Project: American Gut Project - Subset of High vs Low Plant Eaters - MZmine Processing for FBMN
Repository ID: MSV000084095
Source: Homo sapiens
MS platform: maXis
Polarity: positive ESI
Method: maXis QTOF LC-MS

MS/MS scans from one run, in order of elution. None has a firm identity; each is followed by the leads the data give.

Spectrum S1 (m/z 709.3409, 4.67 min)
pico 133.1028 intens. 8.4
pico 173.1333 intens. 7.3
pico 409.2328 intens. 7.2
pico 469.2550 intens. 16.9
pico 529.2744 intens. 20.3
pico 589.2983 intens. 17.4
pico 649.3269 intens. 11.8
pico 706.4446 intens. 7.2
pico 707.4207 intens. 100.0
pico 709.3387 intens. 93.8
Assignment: By mass alone: 173.1333 C13H17+. No formula scored well. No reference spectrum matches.

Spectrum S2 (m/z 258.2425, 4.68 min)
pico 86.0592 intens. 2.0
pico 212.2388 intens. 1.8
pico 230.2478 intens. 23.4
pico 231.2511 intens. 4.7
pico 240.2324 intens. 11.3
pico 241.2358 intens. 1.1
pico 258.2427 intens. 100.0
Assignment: Mass differences fit H2O to 240.2324, CO to 230.2478. Ranked ion formulas (unconfirmed): C15H32NO2+ (37% of fragment height). The first would be C15H31NO2 as [M+H]+. Assuming C15H32NO2+: peaks explained: 240.2324 C15H30NO+, 230.2478 C14H32NO+, 86.0592 C4H8NO+. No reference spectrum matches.

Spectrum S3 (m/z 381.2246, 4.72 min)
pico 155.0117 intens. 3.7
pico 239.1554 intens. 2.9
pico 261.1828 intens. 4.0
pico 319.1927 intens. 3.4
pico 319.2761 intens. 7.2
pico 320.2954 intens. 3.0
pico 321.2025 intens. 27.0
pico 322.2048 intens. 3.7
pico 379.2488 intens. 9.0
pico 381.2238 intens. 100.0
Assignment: Best ion formula, uncertain: C19H34NaO6+.

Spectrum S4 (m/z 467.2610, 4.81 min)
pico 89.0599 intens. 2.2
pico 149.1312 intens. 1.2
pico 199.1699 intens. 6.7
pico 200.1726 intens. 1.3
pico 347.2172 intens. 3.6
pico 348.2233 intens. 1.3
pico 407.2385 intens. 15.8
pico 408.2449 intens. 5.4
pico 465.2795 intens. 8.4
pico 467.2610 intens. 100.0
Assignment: Best ion formula, uncertain: C23H40NaO8+. This scan alone may not settle the call.

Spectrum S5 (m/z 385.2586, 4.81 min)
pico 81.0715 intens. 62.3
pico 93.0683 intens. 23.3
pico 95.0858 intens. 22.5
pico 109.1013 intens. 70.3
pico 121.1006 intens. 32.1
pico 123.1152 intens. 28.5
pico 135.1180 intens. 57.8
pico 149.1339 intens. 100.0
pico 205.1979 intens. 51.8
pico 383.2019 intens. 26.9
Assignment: C21H37O6+; most likely C21H36O6 as [M+H]+. No structure assigned.

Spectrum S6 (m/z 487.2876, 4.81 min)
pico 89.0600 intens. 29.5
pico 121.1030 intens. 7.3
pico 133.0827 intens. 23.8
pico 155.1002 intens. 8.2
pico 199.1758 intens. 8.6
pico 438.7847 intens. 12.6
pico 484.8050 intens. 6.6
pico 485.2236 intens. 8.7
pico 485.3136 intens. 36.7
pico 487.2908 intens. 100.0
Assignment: By mass alone: 89.0600 C4H9O2+. No formula scored well. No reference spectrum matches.

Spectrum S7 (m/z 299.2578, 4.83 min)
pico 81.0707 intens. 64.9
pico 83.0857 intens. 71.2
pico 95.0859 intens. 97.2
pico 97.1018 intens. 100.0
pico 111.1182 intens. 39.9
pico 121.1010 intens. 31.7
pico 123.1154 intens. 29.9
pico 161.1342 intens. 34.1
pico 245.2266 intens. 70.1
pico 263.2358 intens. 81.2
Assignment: The ion is C18H35O3+.

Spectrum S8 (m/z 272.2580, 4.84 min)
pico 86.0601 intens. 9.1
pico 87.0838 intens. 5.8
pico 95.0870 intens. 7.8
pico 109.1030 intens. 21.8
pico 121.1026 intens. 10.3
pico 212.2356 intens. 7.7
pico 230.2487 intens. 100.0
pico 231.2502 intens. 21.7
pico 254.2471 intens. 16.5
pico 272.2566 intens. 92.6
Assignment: Mass differences fit H2O to 254.2471, C2H2O to 230.2487. Ranked ion formulas (unconfirmed): C16H34NO2+ (38% of fragment height). The first would be C16H33NO2 as [M+H]+. Assuming C16H34NO2+: fragment formulas: 254.2471 C16H32NO+, 230.2487 C14H32NO+, 86.0601 C4H8NO+. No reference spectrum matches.

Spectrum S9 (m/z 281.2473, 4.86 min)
pico 81.0703 intens. 33.8 C6H9+
pico 83.0863 intens. 100.0 C6H11+
pico 95.0859 intens. 37.2 C7H11+
pico 97.1014 intens. 78.1 C7H13+
pico 111.1168 intens. 58.7 C8H15+
pico 133.1009 intens. 32.3 C10H13+
pico 179.1445 intens. 28.8
pico 193.1598 intens. 28.7
pico 245.2258 intens. 80.3 C18H29+
pico 263.2368 intens. 87.0 C18H31O+
Assignment: C18H33O2+; most likely C18H32O2 as [M+H]+. No structure assigned. Likely class: Fatty Acyls. (p = 0.83)

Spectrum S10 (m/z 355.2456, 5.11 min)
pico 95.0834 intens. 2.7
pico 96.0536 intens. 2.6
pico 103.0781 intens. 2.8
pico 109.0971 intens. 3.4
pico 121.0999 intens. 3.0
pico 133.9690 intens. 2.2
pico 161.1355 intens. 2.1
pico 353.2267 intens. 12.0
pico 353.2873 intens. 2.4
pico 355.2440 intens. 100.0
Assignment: No formula scored well. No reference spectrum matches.

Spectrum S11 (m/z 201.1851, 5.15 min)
pico 81.0700 intens. 5.6 C6H9+
pico 89.0595 intens. 12.6
pico 95.0856 intens. 8.9 C7H11+
pico 103.0758 intens. 32.8 C5H11O2+
pico 109.1022 intens. 5.6 C8H13+
pico 121.0860 intens. 5.6
pico 145.1258 intens. 8.2
pico 163.1420 intens. 5.5
pico 169.0705 intens. 4.6
pico 201.1855 intens. 100.0 precursor
Assignment: C12H25O2+; most likely C12H24O2 as [M+H]+. No structure assigned. (p = 0.81)

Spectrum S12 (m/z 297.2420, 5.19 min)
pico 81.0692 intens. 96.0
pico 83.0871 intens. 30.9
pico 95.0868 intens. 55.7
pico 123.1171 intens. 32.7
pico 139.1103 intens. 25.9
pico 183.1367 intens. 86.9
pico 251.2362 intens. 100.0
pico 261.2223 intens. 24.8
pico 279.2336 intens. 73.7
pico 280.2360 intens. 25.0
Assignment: C18H33O3+; most likely C18H32O3 as [M+H]+. No structure assigned.

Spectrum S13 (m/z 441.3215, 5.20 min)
pico 89.0598 intens. 96.9
pico 121.0643 intens. 67.0 C8H9O+
pico 133.0862 intens. 53.8
pico 165.0902 intens. 95.1 C10H13O2+
pico 177.1129 intens. 40.7
pico 209.1177 intens. 22.9 C12H17O3+
pico 247.2087 intens. 27.6
pico 291.2335 intens. 33.7
pico 315.1773 intens. 100.0
pico 439.2639 intens. 80.6
Assignment: C25H45O6+; most likely C25H44O6 as [M+H]+. No structure assigned. Likely class: Benzene and substituted derivatives. This scan alone may not settle the call. (p = 0.89).
Possible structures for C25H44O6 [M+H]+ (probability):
  0.19 CCCCCCC(C)(C)c1ccc(OCCOCCOCCOCCOCCO)cc1
  0.18 CCCCCCCCCc1ccc(OCCOCCOCCOCCOCCO)cc1
  0.63 other

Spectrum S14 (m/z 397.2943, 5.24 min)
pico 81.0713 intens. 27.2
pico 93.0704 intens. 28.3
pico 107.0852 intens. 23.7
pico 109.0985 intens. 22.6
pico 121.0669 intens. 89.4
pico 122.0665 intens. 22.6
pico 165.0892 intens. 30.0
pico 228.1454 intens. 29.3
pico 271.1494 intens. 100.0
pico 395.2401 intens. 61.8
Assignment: Best ion formula, uncertain: C23H41O5+. Much of the strong signal is not assigned to this ion.

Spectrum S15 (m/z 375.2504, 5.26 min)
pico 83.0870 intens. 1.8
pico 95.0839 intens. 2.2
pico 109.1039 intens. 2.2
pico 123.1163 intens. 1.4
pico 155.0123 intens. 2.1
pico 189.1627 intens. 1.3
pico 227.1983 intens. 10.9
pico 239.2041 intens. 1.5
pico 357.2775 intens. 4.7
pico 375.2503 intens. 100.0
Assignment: The ion is C21H36NaO4+. Another ion of the same compound would help confirm this.

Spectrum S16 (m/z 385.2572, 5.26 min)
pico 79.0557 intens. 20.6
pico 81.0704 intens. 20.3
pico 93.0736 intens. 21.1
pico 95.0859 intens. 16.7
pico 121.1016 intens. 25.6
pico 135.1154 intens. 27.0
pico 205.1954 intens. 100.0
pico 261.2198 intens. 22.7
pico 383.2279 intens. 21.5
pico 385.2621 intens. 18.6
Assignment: By mass alone: 121.1016 C9H13+, 95.0859 C7H11+, 81.0704 C6H9+. No formula scored well. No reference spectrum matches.

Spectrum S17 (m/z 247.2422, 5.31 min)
pico 81.0683 intens. 10.3
pico 93.0708 intens. 19.4 C7H9+
pico 95.0843 intens. 12.8
pico 107.0849 intens. 15.4 C8H11+
pico 121.1013 intens. 27.5 C9H13+
pico 135.1173 intens. 11.3 C10H15+
pico 149.1312 intens. 14.3
pico 163.1498 intens. 18.0
pico 191.1805 intens. 11.2 C14H23+
pico 247.2415 intens. 100.0 precursor
Assignment: The ion is C18H31+. This scan alone may not settle the call. (p = 0.98).
Possible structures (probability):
  0.30 octadeca-7,9,12-trien-6-ol, CCCCCC=CCC=CC=CC(O)CCCCC as [M+H-H2O]+
  0.06 octadeca-3,6,9,12-tetraene, CCC=CCC=CCC=CCC=CCCCCC as [M+H]+
  0.64 other

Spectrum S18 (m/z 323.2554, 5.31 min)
pico 83.0856 intens. 28.8 C6H11+
pico 95.0868 intens. 20.4
pico 97.1024 intens. 29.3
pico 121.1012 intens. 25.1 C9H13+
pico 149.1343 intens. 18.0
pico 199.1677 intens. 18.4
pico 247.2436 intens. 38.5
pico 265.2522 intens. 79.8 C18H33O+
pico 283.2638 intens. 61.0 C18H35O2+
pico 323.2560 intens. 100.0 precursor
Assignment: Best ion formula, uncertain: C18H36NaO3+. Another ion of the same compound would help confirm this. (p = 0.81)

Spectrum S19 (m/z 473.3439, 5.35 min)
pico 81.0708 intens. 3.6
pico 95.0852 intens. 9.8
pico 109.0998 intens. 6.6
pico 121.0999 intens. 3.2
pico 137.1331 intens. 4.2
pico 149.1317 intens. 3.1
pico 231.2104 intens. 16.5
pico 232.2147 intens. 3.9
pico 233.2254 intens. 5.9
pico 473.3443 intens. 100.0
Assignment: By mass alone: 137.1331 C10H17+, 95.0852 C7H11+. No formula scored well. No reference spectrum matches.

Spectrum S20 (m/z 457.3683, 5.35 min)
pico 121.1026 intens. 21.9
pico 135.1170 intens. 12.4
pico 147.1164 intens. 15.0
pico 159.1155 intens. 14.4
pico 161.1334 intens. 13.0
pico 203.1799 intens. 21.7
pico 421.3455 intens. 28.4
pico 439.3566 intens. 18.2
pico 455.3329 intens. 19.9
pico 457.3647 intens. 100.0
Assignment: Mass differences fit H2O to 439.3566. By mass alone: 147.1164 C11H15+, 135.1170 C10H15+. No formula scored well. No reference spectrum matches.

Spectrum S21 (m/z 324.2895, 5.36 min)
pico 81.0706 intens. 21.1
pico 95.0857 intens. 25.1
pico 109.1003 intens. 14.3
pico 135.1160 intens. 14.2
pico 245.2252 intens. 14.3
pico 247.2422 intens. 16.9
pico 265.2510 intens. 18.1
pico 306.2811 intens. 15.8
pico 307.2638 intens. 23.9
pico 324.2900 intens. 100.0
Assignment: The ion is C20H38NO2+. This scan alone may not settle the call.

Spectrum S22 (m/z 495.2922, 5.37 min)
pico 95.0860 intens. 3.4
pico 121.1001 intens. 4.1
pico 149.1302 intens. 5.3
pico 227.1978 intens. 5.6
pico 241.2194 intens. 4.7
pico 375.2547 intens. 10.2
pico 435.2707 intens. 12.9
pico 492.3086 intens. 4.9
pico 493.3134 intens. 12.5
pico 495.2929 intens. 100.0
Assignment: Mass differences fit C2H4O2 to 435.2707. By mass alone: 95.0860 C7H11+. No formula scored well. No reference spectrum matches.

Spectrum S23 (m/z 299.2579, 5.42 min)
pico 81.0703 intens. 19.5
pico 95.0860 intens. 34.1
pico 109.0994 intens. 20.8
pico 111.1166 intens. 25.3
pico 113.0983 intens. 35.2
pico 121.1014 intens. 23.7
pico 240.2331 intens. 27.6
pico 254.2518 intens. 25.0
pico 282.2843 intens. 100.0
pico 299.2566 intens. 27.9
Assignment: Best ion formula, uncertain: C18H35O3+. Much of the strong signal is not assigned to this ion.

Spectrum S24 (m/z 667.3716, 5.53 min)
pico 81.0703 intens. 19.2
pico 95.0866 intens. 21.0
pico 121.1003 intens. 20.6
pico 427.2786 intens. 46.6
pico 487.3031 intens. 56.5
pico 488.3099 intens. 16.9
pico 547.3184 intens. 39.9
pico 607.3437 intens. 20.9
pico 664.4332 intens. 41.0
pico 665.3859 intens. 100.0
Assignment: By mass alone: 81.0703 C6H9+. No formula scored well. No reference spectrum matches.

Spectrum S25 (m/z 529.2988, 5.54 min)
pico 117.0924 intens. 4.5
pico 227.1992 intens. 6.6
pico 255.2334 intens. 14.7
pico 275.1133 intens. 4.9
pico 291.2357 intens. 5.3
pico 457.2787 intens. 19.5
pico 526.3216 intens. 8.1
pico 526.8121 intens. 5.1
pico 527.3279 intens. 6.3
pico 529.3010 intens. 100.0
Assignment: No formula scored well. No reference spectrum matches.

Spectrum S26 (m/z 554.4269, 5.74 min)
pico 255.2316 intens. 100.0 C16H31O2+
pico 256.2353 intens. 19.7
pico 537.4005 intens. 5.4 C28H57O9+
Assignment: [M+NH4]+ of C28H56O9; probably CCCCCCCCCCCCCC(=O)OCCOCCOCCOCCOCCOCCOCCO or a near isomer. Likely class: Fatty Acyls. (p = 0.74).
Possible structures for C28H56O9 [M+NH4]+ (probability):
  0.74 CCCCCCCCCCCCCC(=O)OCCOCCOCCOCCOCCOCCOCCO
  0.26 other

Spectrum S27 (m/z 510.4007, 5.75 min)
pico 255.2317 intens. 100.0 C16H31O2+
pico 256.2353 intens. 18.2
Assignment: Tentatively CCCCCCCCCCCCCC(=O)OCCOCCOCCOCCOCCOCCO or a related isomer (C26H52O8, [M+NH4]+). Likely class: Fatty Acyls. (p = 0.59).
Possible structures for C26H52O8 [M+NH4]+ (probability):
  0.59 CCCCCCCCCCCCCC(=O)OCCOCCOCCOCCOCCOCCO
  0.41 other

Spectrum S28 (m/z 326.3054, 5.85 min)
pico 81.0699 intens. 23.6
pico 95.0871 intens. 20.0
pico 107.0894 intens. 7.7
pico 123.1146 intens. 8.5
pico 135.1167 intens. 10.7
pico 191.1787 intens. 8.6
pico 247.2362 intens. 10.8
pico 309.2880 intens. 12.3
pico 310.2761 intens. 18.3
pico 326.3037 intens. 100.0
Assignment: The ion is C20H40NO2+.

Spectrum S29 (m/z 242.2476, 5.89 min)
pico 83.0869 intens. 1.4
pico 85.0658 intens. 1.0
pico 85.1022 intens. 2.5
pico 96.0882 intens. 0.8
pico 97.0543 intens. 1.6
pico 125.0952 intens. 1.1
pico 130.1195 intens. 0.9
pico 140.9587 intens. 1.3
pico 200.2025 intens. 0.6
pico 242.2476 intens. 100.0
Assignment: Best ion formula, uncertain: C15H32NO+. This scan alone may not settle the call.

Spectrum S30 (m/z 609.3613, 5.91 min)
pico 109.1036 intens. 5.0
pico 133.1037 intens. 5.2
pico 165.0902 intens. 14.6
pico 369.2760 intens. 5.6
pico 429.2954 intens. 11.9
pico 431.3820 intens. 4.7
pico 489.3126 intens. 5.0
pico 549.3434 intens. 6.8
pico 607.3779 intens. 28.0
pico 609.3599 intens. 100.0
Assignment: No formula scored well. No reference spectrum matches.

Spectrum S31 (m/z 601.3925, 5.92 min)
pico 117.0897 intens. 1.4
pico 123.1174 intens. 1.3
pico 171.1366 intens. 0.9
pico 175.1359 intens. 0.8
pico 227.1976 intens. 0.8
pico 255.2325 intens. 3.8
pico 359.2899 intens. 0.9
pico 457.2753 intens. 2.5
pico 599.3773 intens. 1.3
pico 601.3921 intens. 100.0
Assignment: C30H58NaO10+; most likely C30H58O10 as [M+Na]+. No structure assigned.

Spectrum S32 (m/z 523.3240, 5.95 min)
pico 79.0541 intens. 3.3 C6H7+
pico 83.0866 intens. 2.1
pico 121.1030 intens. 2.2
pico 177.1615 intens. 2.9
pico 227.2032 intens. 2.2
pico 403.2845 intens. 5.9 C25H39O4+
pico 404.2885 intens. 2.7
pico 463.3053 intens. 14.8
pico 521.3416 intens. 20.0
pico 523.3227 intens. 100.0 precursor
Assignment: Best ion formula, uncertain: C27H48NaO8+. (p = 0.57).
Possible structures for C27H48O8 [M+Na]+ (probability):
  0.31 2,3-diacetyloxypropyl 12-acetyloxyoctadecanoate, CCCCCCC(CCCCCCCCCCC(=O)OCC(COC(C)=O)OC(C)=O)OC(C)=O
  0.69 other

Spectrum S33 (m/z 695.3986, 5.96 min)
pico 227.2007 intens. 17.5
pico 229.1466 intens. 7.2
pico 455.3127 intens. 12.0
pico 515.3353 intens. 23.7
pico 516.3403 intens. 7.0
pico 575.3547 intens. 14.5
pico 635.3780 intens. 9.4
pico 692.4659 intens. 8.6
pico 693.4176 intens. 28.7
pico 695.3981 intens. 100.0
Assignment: Mass differences fit C2H4O2 to 635.3780, C6H12O6 to 515.3353. No formula scored well. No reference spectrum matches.

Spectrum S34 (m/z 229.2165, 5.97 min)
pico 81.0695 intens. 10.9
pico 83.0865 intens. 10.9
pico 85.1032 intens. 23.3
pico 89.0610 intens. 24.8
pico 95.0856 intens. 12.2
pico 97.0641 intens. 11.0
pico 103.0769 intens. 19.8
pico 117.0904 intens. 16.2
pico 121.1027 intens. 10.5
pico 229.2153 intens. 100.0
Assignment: The ion is C14H29O2+. This scan alone may not settle the call.
